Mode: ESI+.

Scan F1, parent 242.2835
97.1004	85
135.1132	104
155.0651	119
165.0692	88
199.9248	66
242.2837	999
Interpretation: Tentative composition C16H36N+. Eluted at 11.5 min.

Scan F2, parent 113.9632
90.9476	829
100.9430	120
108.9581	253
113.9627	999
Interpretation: Probably not a sample metabolite as such: iron adduct ion, FeC2H4NO+. A better scan would help confirm this. Eluted at 12.6 min.

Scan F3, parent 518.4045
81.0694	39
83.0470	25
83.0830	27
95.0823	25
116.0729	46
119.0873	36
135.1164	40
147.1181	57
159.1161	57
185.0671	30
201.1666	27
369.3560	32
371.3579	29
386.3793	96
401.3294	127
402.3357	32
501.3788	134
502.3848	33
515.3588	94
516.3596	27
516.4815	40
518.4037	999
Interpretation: By mass alone: 159.1161 C12H15+, 135.1164 C10H15+, 81.0694 C6H9+. Eluted at 11.8 min.

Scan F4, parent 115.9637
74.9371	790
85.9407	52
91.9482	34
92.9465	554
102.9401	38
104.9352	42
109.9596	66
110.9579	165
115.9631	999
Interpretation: Likely inorganic or metal-containing ion. Eluted at 12.7 min.

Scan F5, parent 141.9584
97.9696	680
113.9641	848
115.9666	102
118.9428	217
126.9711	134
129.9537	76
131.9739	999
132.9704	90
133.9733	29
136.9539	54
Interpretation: Likely inorganic or metal-containing ion. Eluted at 11.2 min.

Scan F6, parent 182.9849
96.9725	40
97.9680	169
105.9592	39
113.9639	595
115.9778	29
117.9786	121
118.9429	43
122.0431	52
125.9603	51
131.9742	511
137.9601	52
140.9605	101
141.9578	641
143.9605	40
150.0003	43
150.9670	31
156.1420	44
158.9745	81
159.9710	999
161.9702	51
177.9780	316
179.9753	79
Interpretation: Likely inorganic or metal-containing ion. Eluted at 12.6 min.

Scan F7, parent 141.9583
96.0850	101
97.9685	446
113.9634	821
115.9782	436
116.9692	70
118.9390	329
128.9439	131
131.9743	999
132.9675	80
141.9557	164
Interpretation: Likely inorganic or metal-containing ion. Eluted at 11.2 min.

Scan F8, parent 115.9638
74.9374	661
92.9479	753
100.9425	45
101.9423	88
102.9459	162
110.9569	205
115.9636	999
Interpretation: Likely inorganic or metal-containing ion. Eluted at 12.7 min.

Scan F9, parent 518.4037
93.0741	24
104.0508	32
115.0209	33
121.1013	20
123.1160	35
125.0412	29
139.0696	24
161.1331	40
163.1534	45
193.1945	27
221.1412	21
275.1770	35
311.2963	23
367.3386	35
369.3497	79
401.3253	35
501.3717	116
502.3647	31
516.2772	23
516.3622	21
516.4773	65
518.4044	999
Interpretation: By mass alone: 123.1160 C9H15+, 121.1013 C9H13+. Eluted at 11.7 min.

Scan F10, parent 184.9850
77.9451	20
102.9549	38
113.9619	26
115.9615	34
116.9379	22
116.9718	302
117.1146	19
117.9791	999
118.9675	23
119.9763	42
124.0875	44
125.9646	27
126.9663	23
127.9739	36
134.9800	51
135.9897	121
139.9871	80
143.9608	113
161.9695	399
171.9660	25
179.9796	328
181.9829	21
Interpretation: Likely inorganic or metal-containing ion. Eluted at 12.7 min.

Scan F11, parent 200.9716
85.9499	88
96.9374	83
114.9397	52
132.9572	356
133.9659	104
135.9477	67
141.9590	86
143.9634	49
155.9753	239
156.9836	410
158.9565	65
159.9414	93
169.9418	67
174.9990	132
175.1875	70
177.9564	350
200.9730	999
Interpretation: Likely inorganic or metal-containing ion. Eluted at 12.2 min.

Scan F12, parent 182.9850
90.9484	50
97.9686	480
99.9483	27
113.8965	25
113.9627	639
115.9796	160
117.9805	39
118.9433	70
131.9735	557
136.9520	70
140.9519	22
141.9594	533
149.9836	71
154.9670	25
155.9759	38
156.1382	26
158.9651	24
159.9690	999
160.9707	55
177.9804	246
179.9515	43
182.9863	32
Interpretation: Likely inorganic or metal-containing ion. Eluted at 11.2 min.

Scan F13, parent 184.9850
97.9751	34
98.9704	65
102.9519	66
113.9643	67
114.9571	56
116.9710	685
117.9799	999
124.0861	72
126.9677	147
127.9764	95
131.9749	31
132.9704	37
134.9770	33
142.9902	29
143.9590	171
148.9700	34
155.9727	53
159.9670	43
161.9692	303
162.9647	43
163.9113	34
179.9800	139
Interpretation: Likely inorganic or metal-containing ion. Eluted at 12.6 min.

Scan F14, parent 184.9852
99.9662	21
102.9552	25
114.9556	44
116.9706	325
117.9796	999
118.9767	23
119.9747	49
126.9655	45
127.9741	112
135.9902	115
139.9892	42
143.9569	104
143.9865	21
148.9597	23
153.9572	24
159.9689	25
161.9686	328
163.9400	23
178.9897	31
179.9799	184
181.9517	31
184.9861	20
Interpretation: Likely inorganic or metal-containing ion. Eluted at 12.7 min.

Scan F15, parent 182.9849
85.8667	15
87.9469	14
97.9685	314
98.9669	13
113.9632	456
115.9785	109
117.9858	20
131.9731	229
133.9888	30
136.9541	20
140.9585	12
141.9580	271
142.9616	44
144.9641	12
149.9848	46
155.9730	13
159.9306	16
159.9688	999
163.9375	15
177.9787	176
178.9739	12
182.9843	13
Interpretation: Likely inorganic or metal-containing ion. Eluted at 11.2 min.

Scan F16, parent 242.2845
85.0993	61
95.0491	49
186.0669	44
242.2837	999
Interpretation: Tentative composition C16H36N+. Eluted at 11.6 min.

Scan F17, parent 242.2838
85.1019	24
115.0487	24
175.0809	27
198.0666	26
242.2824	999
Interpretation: Composition C16H36N+; not identified further. Eluted at 11.7 min.

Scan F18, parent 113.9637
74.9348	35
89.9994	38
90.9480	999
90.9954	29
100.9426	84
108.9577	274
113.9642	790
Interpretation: Likely inorganic or metal-containing ion. Eluted at 12.6 min.

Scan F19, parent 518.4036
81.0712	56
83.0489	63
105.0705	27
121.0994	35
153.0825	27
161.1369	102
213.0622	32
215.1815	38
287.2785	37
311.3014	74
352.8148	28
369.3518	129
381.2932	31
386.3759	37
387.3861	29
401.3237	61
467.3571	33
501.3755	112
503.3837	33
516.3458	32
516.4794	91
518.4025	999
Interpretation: Precursor loses NH3 to 501.3755. By mass alone: 83.0489 C5H7O+. Eluted at 11.7 min.

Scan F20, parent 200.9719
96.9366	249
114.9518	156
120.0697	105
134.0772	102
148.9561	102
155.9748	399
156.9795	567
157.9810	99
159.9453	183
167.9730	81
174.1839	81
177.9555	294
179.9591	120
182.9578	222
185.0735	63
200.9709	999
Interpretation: Likely inorganic or metal-containing ion. Eluted at 12.2 min.

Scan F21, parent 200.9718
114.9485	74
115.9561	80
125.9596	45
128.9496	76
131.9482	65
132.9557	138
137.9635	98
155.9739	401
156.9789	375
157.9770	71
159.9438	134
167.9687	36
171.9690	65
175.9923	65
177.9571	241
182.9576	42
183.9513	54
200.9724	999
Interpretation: Likely inorganic or metal-containing ion. Eluted at 12.2 min.

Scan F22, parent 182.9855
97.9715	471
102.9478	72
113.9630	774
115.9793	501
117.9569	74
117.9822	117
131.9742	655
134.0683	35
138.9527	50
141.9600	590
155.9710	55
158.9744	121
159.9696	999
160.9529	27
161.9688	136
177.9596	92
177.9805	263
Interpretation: Likely inorganic or metal-containing ion. Eluted at 12.6 min.

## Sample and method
Organism or sample type: Homo sapiens
MS platform: maXis
Sample: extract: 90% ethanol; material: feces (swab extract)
Data set: AMG 500 09202016
